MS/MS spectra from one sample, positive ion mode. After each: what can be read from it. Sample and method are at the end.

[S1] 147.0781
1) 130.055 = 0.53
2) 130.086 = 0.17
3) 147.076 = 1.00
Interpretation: The ion is C5H11N2O3+. This scan alone may not settle the call. RT = 53 s

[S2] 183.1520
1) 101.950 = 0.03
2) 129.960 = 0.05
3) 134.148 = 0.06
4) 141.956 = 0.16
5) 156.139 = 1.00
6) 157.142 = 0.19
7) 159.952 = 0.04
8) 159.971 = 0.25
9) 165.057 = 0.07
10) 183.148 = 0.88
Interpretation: Ion C10H19N2O+, likely [M+H]+ of C10H18N2O; structure open. This scan alone may not settle the call. RT = 184 s.
Annotated peaks: 156.139 = C9H18NO+ loss of HCN; 183.148 = C10H19N2O+ (precursor)

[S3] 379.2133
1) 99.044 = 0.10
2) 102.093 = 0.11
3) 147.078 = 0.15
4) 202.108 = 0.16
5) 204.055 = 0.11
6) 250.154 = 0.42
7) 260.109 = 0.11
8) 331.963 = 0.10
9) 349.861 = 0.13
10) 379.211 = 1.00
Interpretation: Unassigned. RT = 167 s

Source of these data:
Organism or sample type: Homo sapiens
Mass spectrometer: maXis
Study design: Cultures of human cells and their media were analysed by LC-MS on a maXis instrument.
Preparation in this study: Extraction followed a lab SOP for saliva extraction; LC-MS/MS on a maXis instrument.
Run details: material: cell culture; method: maXis
Data set: Human cell cultures
Accession: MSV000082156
